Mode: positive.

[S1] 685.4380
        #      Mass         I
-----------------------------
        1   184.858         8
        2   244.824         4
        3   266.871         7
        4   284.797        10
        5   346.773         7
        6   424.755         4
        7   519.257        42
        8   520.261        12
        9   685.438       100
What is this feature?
Ion formula C42H63NaO4P+; adduct and structure open. Another ion of the same compound would help confirm this. It comes off at 381 s.

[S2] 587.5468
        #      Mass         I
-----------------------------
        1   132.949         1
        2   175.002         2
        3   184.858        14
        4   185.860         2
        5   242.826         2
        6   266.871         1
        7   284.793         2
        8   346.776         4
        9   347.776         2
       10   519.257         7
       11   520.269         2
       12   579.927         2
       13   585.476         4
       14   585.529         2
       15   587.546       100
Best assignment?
Reads as inorganic or metal-containing ion. Confidence 0.80. It comes off at 418 s.

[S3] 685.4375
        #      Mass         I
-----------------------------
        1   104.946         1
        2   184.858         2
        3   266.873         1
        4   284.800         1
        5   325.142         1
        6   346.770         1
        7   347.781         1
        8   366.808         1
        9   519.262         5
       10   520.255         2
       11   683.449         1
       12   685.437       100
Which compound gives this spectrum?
Ion formula C42H63NaO4P+; adduct and structure open. Another ion of the same compound would help confirm this. It comes off at 420 s.

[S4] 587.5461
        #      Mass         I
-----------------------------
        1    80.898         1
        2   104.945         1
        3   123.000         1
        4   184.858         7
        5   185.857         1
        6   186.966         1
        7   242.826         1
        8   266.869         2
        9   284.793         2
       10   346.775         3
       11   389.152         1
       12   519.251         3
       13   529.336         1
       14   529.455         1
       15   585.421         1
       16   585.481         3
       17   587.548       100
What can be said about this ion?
Reads as inorganic or metal-containing ion. Confidence 0.80. It comes off at 421 s.

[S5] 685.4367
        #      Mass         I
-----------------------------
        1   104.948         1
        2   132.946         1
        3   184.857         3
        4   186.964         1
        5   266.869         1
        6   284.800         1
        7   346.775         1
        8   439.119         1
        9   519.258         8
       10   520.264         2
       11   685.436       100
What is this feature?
Tentative composition C42H63NaO4P+. Another ion of the same compound would help confirm this. It comes off at 422 s.

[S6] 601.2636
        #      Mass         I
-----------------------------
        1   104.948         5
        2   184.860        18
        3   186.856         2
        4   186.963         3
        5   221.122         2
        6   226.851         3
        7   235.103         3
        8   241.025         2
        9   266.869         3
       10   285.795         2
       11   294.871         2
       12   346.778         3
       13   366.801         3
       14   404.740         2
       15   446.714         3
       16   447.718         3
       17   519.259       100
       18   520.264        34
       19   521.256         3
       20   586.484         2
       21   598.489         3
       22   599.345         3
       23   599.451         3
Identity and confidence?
Tentative formulas, best first: C25H46O14P+ (43% of fragment height). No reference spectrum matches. It comes off at 423 s.

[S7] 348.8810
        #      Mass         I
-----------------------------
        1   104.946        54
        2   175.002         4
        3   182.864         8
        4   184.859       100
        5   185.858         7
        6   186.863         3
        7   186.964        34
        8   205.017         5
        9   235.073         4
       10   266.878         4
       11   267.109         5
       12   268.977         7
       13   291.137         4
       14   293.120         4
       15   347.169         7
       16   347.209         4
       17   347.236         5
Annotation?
Reads as inorganic or metal-containing ion. Confidence 0.80. It comes off at 425 s.

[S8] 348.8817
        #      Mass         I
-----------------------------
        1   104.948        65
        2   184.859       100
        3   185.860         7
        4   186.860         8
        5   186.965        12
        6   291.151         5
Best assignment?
Reads as inorganic or metal-containing ion. Confidence 0.80. It comes off at 428 s.

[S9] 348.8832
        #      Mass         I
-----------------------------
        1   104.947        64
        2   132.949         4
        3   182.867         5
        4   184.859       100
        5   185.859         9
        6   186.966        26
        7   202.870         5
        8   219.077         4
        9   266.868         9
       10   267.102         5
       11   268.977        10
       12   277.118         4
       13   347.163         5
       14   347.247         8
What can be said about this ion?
Reads as inorganic or metal-containing ion. Confidence 0.80. It comes off at 429 s.

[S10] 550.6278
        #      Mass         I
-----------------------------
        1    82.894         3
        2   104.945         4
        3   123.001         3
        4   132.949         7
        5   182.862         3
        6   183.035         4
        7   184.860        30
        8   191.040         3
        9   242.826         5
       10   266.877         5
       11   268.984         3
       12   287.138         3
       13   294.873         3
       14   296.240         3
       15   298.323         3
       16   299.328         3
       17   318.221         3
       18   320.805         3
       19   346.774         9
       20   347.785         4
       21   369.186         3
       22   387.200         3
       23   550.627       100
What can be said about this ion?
Reads as inorganic or metal-containing ion. Confidence 0.65. It comes off at 430 s.

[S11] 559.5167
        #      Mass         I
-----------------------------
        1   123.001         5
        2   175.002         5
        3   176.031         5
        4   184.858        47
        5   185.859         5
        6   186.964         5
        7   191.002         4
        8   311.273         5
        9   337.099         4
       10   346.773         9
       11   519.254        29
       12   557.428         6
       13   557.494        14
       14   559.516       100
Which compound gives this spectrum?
Reads as inorganic or metal-containing ion. Confidence 0.80. It comes off at 430 s.

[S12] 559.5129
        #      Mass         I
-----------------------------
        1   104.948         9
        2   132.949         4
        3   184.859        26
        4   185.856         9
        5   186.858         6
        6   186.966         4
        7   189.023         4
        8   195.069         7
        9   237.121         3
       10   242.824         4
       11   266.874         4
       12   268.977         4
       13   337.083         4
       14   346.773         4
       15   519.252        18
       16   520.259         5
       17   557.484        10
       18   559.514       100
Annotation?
Reads as inorganic or metal-containing ion. Confidence 0.80. It comes off at 432 s.

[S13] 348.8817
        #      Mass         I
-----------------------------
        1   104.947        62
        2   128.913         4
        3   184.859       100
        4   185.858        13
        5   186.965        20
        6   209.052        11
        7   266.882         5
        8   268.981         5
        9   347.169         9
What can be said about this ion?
Reads as inorganic or metal-containing ion. Confidence 0.80. It comes off at 434 s.

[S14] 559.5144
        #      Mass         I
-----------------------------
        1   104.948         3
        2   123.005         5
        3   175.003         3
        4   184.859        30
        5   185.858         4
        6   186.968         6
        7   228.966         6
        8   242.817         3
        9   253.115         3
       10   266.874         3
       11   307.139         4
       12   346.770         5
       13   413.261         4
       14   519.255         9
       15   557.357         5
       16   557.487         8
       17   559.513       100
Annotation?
Reads as inorganic or metal-containing ion. Confidence 0.80. It comes off at 436 s.

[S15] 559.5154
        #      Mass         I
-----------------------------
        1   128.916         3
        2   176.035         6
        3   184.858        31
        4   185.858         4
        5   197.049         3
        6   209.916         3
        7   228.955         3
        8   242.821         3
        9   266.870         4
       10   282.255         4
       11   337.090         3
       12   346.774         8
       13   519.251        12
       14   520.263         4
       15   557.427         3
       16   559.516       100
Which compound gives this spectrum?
Reads as inorganic or metal-containing ion. Confidence 0.80. It comes off at 438 s.

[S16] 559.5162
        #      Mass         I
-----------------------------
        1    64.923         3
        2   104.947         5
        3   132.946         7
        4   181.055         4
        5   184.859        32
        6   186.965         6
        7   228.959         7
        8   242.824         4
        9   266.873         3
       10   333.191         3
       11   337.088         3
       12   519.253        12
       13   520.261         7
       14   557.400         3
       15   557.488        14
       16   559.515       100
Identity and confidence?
Reads as inorganic or metal-containing ion. Confidence 0.80. It comes off at 447 s.

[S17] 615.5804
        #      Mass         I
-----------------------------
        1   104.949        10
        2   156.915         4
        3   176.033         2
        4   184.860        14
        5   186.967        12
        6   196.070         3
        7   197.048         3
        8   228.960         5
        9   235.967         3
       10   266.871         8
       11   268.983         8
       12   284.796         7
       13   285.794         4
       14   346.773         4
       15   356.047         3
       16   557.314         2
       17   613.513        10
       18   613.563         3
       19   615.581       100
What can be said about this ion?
Reads as inorganic or metal-containing ion. Confidence 0.80. It comes off at 447 s.

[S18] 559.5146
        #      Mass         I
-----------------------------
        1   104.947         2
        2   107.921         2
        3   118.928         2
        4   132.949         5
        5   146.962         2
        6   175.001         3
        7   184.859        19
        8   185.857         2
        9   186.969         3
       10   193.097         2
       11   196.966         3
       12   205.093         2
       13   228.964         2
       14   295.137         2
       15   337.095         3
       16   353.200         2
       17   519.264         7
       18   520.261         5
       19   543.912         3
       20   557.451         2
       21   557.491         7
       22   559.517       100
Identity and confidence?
Reads as inorganic or metal-containing ion. A better scan would help confirm this. Confidence 0.76. It comes off at 449 s.

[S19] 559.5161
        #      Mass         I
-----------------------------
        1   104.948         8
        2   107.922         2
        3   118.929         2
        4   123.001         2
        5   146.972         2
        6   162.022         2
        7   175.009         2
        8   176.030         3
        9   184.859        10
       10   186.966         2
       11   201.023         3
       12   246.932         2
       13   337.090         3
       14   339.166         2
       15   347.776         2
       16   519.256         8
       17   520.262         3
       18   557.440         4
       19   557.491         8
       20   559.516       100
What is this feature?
Reads as inorganic or metal-containing ion. A better scan would help confirm this. Confidence 0.77. It comes off at 451 s.

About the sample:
Source: Bifidobacterium longum subsp. infantis
Instrument: impact HD
Study design: Human gut bacteria were grown anaerobically in diluted BHI supplemented with coffee extract or a chemical mixture to study microbial biotransformation. Cultures of four species are compared with uninoculated medium controls and unsupplemented cultures.
Preparation in this study: Cultures in diluted BHI, anaerobic, 48 h; extracted with 50% methanol-water; UltiMate 3000 UPLC, Kinetex C18 column (50x2.1 mm, 1.7 um), Maxis Impact Q-TOF, ESI positive mode.
Setting: anaerobic
Treatment: chemical mixture
Strain: ATCC 15697
Time: 48 h
Extract: 50% methanol-water
Medium: diluted BHI
Project: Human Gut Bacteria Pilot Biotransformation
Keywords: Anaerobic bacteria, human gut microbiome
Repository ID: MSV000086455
